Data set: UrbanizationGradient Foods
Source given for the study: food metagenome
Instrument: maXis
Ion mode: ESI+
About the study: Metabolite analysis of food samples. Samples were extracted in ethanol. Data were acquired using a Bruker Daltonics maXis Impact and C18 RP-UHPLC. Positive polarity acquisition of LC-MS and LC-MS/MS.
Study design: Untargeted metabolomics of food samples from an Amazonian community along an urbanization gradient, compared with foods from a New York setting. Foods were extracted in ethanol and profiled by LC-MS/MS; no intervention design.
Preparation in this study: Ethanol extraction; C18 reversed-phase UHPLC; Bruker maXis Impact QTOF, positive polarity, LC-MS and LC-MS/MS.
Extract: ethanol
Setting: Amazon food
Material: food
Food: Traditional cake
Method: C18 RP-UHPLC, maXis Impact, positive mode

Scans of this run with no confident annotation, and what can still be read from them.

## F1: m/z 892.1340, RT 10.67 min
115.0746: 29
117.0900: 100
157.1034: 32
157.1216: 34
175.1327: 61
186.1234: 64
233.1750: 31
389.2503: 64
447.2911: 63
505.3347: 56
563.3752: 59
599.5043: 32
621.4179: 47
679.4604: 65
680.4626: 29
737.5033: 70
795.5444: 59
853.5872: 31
By mass alone: 157.1216 C9H17O2+, 115.0746 C6H11O2+. No confident formula. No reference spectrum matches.

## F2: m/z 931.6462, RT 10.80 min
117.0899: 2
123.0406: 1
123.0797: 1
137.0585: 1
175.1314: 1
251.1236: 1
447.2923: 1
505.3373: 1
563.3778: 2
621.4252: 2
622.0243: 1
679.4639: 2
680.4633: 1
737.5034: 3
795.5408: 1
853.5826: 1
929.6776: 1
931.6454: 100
By mass alone: 123.0797 C8H11O+. No confident formula. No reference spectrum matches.

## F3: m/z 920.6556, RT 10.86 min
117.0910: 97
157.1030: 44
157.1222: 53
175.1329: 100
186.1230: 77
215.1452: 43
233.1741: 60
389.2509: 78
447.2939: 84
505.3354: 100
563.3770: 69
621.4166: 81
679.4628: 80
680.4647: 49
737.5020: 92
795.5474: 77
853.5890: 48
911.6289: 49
By mass alone: 157.1222 C9H17O2+, 117.0910 C6H13O2+. No confident formula. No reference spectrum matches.

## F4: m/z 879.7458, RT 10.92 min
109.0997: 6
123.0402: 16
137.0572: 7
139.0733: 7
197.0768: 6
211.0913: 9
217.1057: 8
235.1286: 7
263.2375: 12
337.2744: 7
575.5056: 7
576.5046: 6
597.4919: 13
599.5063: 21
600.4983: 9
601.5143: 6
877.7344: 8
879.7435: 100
Tentative composition C57H99O6+.

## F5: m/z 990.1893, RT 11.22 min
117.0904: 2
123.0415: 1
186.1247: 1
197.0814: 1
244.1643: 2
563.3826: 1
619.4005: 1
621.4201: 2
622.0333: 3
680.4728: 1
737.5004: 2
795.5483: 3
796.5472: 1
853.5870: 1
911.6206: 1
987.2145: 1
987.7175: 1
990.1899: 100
By mass alone: 117.0904 C6H13O2+. No confident formula. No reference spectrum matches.

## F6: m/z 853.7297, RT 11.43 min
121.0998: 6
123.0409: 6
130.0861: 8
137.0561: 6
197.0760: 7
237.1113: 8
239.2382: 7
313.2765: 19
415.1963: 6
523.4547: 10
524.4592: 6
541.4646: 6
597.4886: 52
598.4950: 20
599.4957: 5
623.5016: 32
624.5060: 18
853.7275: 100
Tentative composition C55H97O6+.

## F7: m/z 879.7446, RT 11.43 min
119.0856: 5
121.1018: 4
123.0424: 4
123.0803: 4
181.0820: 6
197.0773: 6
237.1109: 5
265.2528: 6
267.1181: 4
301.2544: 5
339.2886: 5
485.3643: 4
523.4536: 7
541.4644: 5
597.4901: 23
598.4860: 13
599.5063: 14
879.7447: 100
Tentative composition C57H99O6+.

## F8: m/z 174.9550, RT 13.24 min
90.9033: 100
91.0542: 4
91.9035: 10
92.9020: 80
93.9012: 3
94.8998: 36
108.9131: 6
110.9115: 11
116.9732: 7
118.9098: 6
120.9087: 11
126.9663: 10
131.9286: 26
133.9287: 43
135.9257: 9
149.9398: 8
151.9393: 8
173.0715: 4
Likely inorganic or metal-containing ion.
